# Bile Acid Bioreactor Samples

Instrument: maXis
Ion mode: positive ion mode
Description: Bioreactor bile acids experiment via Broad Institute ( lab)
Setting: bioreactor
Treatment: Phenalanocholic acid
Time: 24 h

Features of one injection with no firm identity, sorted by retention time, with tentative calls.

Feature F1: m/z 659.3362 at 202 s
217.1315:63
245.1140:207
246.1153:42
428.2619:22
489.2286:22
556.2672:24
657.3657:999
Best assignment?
Best ion formula, uncertain: C32H47N6O9+. A better scan would help confirm this. Some main peaks are unassigned, so the spectrum may be mixed.

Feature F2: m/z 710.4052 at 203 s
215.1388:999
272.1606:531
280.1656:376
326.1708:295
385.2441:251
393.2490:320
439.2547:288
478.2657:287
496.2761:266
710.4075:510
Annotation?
[M+H]+ of C33H55N7O10; a weak lead is CC(C)CC(NC(=O)C(NC(=O)C1CCCN1C(=O)C(N)CCC(=O)O)C(C)C)C(=O)NCC(=O)N1CCCC1C(=O)NC(C(=O)O)C(C)C or something close to it. Class: Polypeptides. (p = 0.66).
Annotated peaks: 710.4075 = precursor | 280.1656 = C14H22N3O3+ | 215.1388 = C10H19N2O3+
Candidates for C33H55N7O10 [M+H]+, with the chance of each: CC(C)CC(NC(=O)C(NC(=O)C1CCCN1C(=O)C(N)CCC(=O)O)C(C)C)C(=O)NCC(=O)N1CCCC1C(=O)NC(C(=O)O)C(C)C 0.66 | something else 0.34

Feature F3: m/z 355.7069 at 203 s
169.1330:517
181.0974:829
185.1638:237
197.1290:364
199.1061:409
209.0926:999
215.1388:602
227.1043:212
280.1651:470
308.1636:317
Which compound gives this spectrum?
No formula scored well. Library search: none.

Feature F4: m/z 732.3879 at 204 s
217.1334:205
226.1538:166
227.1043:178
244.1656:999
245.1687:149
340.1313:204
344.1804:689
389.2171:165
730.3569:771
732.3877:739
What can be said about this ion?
Likely formula C35H53N7O10 ([M+H]+, ion C35H54N7O10+). A better scan would help confirm this. (p = 0.83).
Annotated peaks: 732.3877 = precursor | 244.1656 = C11H22N3O3+ | 226.1538 = C11H20N3O2+ | 217.1334 = C13H17N2O+

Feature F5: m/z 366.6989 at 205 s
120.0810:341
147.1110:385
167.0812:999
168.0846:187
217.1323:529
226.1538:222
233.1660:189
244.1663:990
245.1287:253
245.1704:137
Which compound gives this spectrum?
Low-mass fragments fit 147.1110 C6H15N2O2+. No formula scored well. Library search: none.

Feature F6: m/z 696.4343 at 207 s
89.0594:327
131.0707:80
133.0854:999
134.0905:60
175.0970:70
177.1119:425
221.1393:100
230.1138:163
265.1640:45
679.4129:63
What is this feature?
Likely HO-PEG15-OH, OCCOCCOCCOCCOCCOCCOCCOCCOCCOCCOCCOCCOCCOCCOCCO (C30H62O16, [M+NH4]+). Class: Organooxygen compounds. (p = 0.72).
Annotated peaks: 679.4129 = C30H63O16+ loss of NH3 | 265.1640 = C12H25O6+ (piece *CCOCCOCCOCCOCCOCCO) | 221.1393 = C10H21O5+ (piece *CCOCCOCCOCCOCCO) | 177.1119 = C8H17O4+ (piece *CCOCCOCCOCCO) | 175.0970 = C8H15O4+ | 133.0854 = C6H13O3+ (piece *CCOCCOCCO) | 131.0707 = C6H11O3+ | 89.0594 = C4H9O2+ (piece *CCOCCO)
Candidates for C30H62O16 [M+NH4]+, with the chance of each: HO-PEG15-OH, OCCOCCOCCOCCOCCOCCOCCOCCOCCOCCOCCOCCOCCOCCOCCO 0.72 | something else 0.28

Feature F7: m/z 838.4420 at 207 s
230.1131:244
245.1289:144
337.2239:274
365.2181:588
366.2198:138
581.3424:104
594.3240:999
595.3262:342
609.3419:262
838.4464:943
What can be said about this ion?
[M+H]+ of C41H59N9O10; a weak lead is CCC(C)C(NC(=O)C1CCCN1C(=O)CNC(=O)C1CCCN1C(=O)C(Cc1ccccc1)NC(=O)C1CCCN1)C(=O)N1CCCC1C(=O)NC(CC(N)=O)C(=O)O or something close to it. Class: Peptidomimetics. (p = 0.51).
Candidates for C41H59N9O10 [M+H]+, with the chance of each: CCC(C)C(NC(=O)C1CCCN1C(=O)CNC(=O)C1CCCN1C(=O)C(Cc1ccccc1)NC(=O)C1CCCN1)C(=O)N1CCCC1C(=O)NC(CC(N)=O)C(=O)O 0.51 | CC(C)CC(NC(=O)C1CCCN1C(=O)CNC(=O)C1CCCN1C(=O)C(Cc1ccccc1)NC(=O)C1CCCN1)C(=O)N1CCCC1C(=O)NC(CC(N)=O)C(=O)O (in silico) 0.05 | something else 0.44

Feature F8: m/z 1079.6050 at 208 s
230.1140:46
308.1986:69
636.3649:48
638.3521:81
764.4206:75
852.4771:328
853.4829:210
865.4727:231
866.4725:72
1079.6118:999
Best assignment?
[M+H]+ of C49H82N12O15; a weak lead is CCC(C)C(NC(=O)C(N)CC(N)=O)C(=O)N1CCCC1C(=O)N1CCCC1C(=O)NC(CC(C)C)C(=O)NC(C(=O)NC(CCC(N)=O)C(=O)NC(C(=O)N1CCCC1C(=O)NC(C(=O)O)C(C)C)C(C)O)C(C)O or something close to it. Class: Polypeptides. (p = 0.52)

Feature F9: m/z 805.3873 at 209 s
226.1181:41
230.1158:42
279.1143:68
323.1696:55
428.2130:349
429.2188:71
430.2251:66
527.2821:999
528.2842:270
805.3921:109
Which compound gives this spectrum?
Likely formula C37H56N8O10S ([M+H]+, ion C37H57N8O10S+). (p = 0.82).
Annotated peaks: 805.3921 = precursor | 226.1181 = C10H16N3O3+
Candidates for C37H56N8O10S [M+H]+, with the chance of each: CSCCC(N)C(=O)NC(Cc1ccccc1)C(=O)N1CCCC1C(=O)N1CCCC1C(=O)NC(CCC(N)=O)C(=O)NC(CO)C(=O)NC(C(=O)O)C(C)C (in silico) 0.21 | something else 0.79

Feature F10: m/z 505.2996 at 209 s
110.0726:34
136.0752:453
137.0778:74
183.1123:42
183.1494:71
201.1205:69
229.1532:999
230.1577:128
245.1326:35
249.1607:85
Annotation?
[M+H]+ of C26H40N4O6; a weak lead is CCC(C)C(NC(=O)C1CCCN1C(=O)C(NC(=O)C(N)Cc1ccc(O)cc1)C(C)CC)C(=O)O or something close to it. (p = 0.52).
Annotated peaks: 229.1532 = C11H21N2O3+ | 183.1494 = C10H19N2O+ | 183.1123 = C9H15N2O2+ | 136.0752 = C8H10NO+
Candidates for C26H40N4O6 [M+H]+, with the chance of each: CCC(C)C(NC(=O)C1CCCN1C(=O)C(NC(=O)C(N)Cc1ccc(O)cc1)C(C)CC)C(=O)O 0.38 | CCC(C)C(NC(=O)C1CCCN1C(=O)C(CC(C)C)NC(=O)C(N)Cc1ccc(O)cc1)C(=O)O (in silico) 0.03 | CCC(C)C(NC(=O)C(N)Cc1ccc(O)cc1)C(=O)N1CCCC1C(=O)NC(CC(C)C)C(=O)O (in silico) 0.03 | something else 0.56

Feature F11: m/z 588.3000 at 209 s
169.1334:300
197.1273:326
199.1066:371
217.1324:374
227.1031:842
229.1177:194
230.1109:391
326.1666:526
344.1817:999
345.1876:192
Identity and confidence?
[M+H]+ of C29H41N5O8; a weak lead is CC(C)C(NC(=O)C1CCCN1)C(=O)NC(CCC(=O)O)C(=O)N1CCCC1C(=O)NC(Cc1ccccc1)C(=O)O or something close to it. Class: Polypeptides. (p = 0.51).
Annotated peaks: 326.1666 = C10H24N5O7+ | 229.1177 = C10H17N2O4+ | 227.1031 = C10H15N2O4+ | 217.1324 = C13H17N2O+ | 199.1066 = C9H15N2O3+ | 197.1273 = C10H17N2O2+ | 169.1334 = C9H17N2O+

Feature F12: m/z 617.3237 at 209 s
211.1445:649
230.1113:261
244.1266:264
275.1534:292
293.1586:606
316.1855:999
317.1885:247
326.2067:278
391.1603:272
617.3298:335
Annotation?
Likely formula C30H44N6O8 ([M+H]+, ion C30H45N6O8+). A better scan would help confirm this. (p = 0.77).
Annotated peaks: 617.3298 = precursor | 275.1534 = C19H19N2+ | 211.1445 = C11H19N2O2+

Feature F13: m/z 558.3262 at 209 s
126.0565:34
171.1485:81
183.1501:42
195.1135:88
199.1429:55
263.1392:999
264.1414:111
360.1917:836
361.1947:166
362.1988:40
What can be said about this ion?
Likely CC(C)C(N)C(=O)NC(C(=O)N1CCCC1C(=O)N1CCCC1C(=O)NC(Cc1ccccc1)C(=O)O)C(C)C or a close isomer (C29H43N5O6, [M+H]+). Class: Polypeptides. (p = 0.77).
Annotated peaks: 263.1392 = C14H19N2O3+ | 199.1429 = C10H19N2O2+ | 195.1135 = C10H15N2O2+ | 183.1501 = C10H19N2O+ | 171.1485 = C9H19N2O+
Candidates for C29H43N5O6 [M+H]+, with the chance of each: CC(C)C(N)C(=O)NC(C(=O)N1CCCC1C(=O)N1CCCC1C(=O)NC(Cc1ccccc1)C(=O)O)C(C)C 0.77 | something else 0.23

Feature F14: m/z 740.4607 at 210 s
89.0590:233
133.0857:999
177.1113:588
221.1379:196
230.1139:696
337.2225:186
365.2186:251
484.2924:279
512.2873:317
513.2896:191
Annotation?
Tentatively HO-PEG16-OH, OCCOCCOCCOCCOCCOCCOCCOCCOCCOCCOCCOCCOCCOCCOCCOCCO (C32H66O17, [M+NH4]+). (p = 0.64).
Annotated peaks: 365.2186 = C17H33O8+ | 337.2225 = C16H33O7+ | 221.1379 = C10H21O5+ | 177.1113 = C8H17O4+ | 133.0857 = C6H13O3+ | 89.0590 = C4H9O2+
Candidates for C32H66O17 [M+NH4]+, with the chance of each: HO-PEG16-OH, OCCOCCOCCOCCOCCOCCOCCOCCOCCOCCOCCOCCOCCOCCOCCOCCO 0.64 | something else 0.36

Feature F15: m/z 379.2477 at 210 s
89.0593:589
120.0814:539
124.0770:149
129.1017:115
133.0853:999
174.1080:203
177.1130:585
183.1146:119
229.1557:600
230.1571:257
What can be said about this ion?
Low-mass fragments fit 89.0593 C4H9O2+. No formula scored well. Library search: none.

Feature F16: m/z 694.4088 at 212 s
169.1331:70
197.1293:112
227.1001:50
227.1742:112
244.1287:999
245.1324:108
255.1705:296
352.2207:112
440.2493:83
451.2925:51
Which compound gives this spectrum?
Likely formula C33H55N7O9 ([M+H]+, ion C33H56N7O9+). (p = 0.75).
Annotated peaks: 255.1705 = C13H23N2O3+ | 227.1742 = C12H23N2O2+ | 197.1293 = C10H17N2O2+ | 169.1331 = C9H17N2O+

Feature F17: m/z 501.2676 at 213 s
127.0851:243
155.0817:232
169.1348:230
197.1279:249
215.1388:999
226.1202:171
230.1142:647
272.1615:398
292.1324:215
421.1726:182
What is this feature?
No formula scored well. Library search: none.

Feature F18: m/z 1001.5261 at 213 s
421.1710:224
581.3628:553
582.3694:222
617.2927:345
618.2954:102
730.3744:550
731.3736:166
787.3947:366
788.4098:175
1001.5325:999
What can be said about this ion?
[M+H]+ of C47H72N10O14; a weak lead is CC(C)CC(NC(=O)C(NC(=O)C1CCCN1C(=O)C(CCC(=O)O)NC(=O)C(CCC(N)=O)NC(=O)C(N)Cc1ccc(O)cc1)C(C)C)C(=O)NCC(=O)N1CCCC1C(=O)NC(C(=O)O)C(C)C or something close to it. (p = 0.51).
Candidates for C47H72N10O14 [M+H]+, with the chance of each: CC(C)CC(NC(=O)C(NC(=O)C1CCCN1C(=O)C(CCC(=O)O)NC(=O)C(CCC(N)=O)NC(=O)C(N)Cc1ccc(O)cc1)C(C)C)C(=O)NCC(=O)N1CCCC1C(=O)NC(C(=O)O)C(C)C 0.43 | something else 0.57

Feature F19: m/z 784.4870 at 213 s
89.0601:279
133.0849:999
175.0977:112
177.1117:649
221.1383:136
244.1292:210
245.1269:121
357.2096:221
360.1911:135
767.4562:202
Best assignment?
Tentatively HO-PEG17-OH, OCCOCCOCCOCCOCCOCCOCCOCCOCCOCCOCCOCCOCCOCCOCCOCCOCCO (C34H70O18, [M+NH4]+). (p = 0.63).
Annotated peaks: 767.4562 = C34H71O18+ loss of NH3 | 221.1383 = C10H21O5+ | 177.1117 = C8H17O4+ | 175.0977 = C8H15O4+ | 133.0849 = C6H13O3+ | 89.0601 = C4H9O2+
Candidates for C34H70O18 [M+NH4]+, with the chance of each: HO-PEG17-OH, OCCOCCOCCOCCOCCOCCOCCOCCOCCOCCOCCOCCOCCOCCOCCOCCOCCO 0.63 | something else 0.37

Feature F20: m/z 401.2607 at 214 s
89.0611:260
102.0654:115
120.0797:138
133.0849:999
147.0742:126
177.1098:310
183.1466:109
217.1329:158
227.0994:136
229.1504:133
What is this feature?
Low-mass fragments fit 89.0611 C4H9O2+. No formula scored well. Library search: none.

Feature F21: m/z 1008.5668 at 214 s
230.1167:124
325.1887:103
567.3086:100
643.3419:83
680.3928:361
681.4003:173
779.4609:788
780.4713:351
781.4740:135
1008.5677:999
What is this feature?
[M+H]+ of C46H77N11O14; a weak lead is CCC(C)C(NC(=O)C(CCC(=O)O)NC(=O)C(CC(C)C)NC(=O)C(CCC(N)=O)NC(=O)C1CCCN1C(=O)C(N)C(C)C)C(=O)NC(C(=O)N1CCCC1C(=O)NC(CC(N)=O)C(=O)O)C(C)C or something close to it. A better scan would help confirm this. (p = 0.52).
Candidates for C46H77N11O14 [M+H]+, with the chance of each: CCC(C)C(NC(=O)C(CCC(=O)O)NC(=O)C(CC(C)C)NC(=O)C(CCC(N)=O)NC(=O)C1CCCN1C(=O)C(N)C(C)C)C(=O)NC(C(=O)N1CCCC1C(=O)NC(CC(N)=O)C(=O)O)C(C)C 0.33 | something else 0.67

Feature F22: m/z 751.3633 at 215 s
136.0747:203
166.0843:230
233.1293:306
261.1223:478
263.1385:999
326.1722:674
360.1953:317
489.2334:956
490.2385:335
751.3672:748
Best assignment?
Likely CC(C)C(NC(=O)C1CCCN1C(=O)C(N)Cc1ccc(O)cc1)C(=O)NC(CCC(=O)O)C(=O)N1CCCC1C(=O)NC(Cc1ccccc1)C(=O)O or a close isomer (C38H50N6O10, [M+H]+). Class: Carboxylic acids and derivatives. (p = 0.76).
Annotated peaks: 751.3672 = precursor | 263.1385 = C14H19N2O3+ | 233.1293 = C13H17N2O2+ | 136.0747 = C8H10NO+
Candidates for C38H50N6O10 [M+H]+, with the chance of each: CC(C)C(NC(=O)C1CCCN1C(=O)C(N)Cc1ccc(O)cc1)C(=O)NC(CCC(=O)O)C(=O)N1CCCC1C(=O)NC(Cc1ccccc1)C(=O)O 0.76 | something else 0.24

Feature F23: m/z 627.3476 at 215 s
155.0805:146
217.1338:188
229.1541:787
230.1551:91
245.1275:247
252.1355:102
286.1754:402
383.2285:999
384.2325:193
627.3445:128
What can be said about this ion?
[M+H]+ of C32H46N6O7; a weak lead is Isoleucine, L-prolyl-phenylalanyl-prolylglycyl-prolyl-, CCC(C)C(NC(=O)C1CCCN1C(=O)CNC(=O)C1CCCN1C(=O)C(Cc1ccccc1)NC(=O)C1CCCN1)C(=O)O or something close to it. Class: Polypeptides. (p = 0.70).
Annotated peaks: 627.3445 = precursor | 245.1275 = C14H17N2O2+ | 229.1541 = C11H21N2O3+ | 217.1338 = C13H17N2O+ | 155.0805 = C7H11N2O2+
Candidates for C32H46N6O7 [M+H]+, with the chance of each: Isoleucine, L-prolyl-phenylalanyl-prolylglycyl-prolyl-, CCC(C)C(NC(=O)C1CCCN1C(=O)CNC(=O)C1CCCN1C(=O)C(Cc1ccccc1)NC(=O)C1CCCN1)C(=O)O 0.70 | CC(C)CC(NC(=O)C1CCCN1C(=O)CNC(=O)C1CCCN1C(=O)C(Cc1ccccc1)NC(=O)C1CCCN1)C(=O)O (in silico) 0.03 | something else 0.27

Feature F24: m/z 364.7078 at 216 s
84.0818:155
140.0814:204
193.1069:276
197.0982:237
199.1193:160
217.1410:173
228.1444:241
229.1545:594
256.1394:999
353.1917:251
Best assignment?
Low-mass fragments fit 84.0818 C5H10N+. No formula scored well. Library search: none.

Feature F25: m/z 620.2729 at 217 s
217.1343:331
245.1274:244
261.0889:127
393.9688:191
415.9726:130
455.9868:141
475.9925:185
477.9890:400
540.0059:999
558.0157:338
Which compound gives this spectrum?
Likely formula C29H41N5O8S ([M+H]+, ion C29H42N5O8S+). Some main peaks are unassigned, so the spectrum may be mixed.

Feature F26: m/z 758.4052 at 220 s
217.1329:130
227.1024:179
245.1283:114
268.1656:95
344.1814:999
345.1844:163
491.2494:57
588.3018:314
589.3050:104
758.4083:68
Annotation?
Likely formula C37H55N7O10 ([M+H]+, ion C37H56N7O10+). Class: Carboxylic acids and derivatives. (p = 0.88).
Annotated peaks: 758.4083 = precursor | 268.1656 = C13H22N3O3+ | 245.1283 = C14H17N2O2+ | 217.1329 = C13H17N2O+
Candidates for C37H55N7O10 [M+H]+, with the chance of each: CC(NC(=O)C(N)C(C)C)C(=O)N1CCCC1C(=O)NC(Cc1ccccc1)C(=O)N1CCCC1C(=O)NC(CCC(=O)O)C(=O)NC(C(=O)O)C(C)C (in silico) 0.22 | something else 0.78

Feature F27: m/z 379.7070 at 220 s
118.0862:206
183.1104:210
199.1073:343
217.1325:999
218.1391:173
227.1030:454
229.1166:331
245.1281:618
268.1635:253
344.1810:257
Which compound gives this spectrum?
Low-mass fragments fit 118.0862 C5H12NO2+. No formula scored well. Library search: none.

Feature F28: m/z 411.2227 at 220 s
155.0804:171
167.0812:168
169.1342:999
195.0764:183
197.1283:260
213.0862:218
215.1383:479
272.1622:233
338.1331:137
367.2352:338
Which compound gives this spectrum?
Neutral losses: CO2 to 367.2352. No formula scored well. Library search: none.

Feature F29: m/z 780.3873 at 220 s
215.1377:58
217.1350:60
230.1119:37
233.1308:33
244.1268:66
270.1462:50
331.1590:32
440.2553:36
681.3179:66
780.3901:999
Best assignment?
Likely formula C37H55N7O10 ([M+Na]+, ion C37H55N7NaO10+). Another ion of the same compound would help confirm this. (p = 0.81).
Annotated peaks: 780.3901 = precursor | 217.1350 = C13H17N2O+

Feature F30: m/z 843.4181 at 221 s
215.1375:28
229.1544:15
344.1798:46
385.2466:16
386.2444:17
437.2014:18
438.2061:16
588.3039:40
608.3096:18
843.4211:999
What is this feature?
Likely formula C38H60N8O12 ([M+Na]+, ion C38H60N8NaO12+). Another ion of the same compound would help confirm this. (p = 0.85)

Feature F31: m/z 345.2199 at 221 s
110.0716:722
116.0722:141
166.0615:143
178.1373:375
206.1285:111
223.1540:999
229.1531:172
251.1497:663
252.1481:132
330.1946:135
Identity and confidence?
Reads as magnesium adduct ion (MgC13H34N2O5Na+). (p = 0.51)

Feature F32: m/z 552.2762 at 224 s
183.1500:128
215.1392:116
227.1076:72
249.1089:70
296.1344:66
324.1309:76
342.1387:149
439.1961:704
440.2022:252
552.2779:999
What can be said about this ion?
Likely formula C27H39N5O6 ([M+Na]+, ion C27H39N5NaO6+). A better scan would help confirm this. (p = 0.85).
Annotated peaks: 552.2779 = precursor | 227.1076 = C15H15O2+ | 183.1500 = C10H19N2O+
Candidates for C27H39N5O6 [M+Na]+, with the chance of each: CCC(C)C(NC(=O)C1CCCN1C(=O)C(Cc1ccccc1)NC(=O)C1CCCN1C(=O)CN)C(=O)O 0.39 | CC(C)CC(NC(=O)C1CCCN1C(=O)C(Cc1ccccc1)NC(=O)C1CCCN1C(=O)CN)C(=O)O 0.09 | something else 0.52

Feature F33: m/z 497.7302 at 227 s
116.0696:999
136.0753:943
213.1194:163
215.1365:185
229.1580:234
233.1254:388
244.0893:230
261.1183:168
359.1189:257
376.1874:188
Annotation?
Low-mass fragments fit 116.0696 C5H10NO2+. No formula scored well. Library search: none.

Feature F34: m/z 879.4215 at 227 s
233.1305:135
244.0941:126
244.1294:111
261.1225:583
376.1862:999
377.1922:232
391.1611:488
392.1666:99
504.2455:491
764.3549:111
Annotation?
Likely formula C43H58N8O12 ([M+H]+, ion C43H59N8O12+). (p = 0.89)
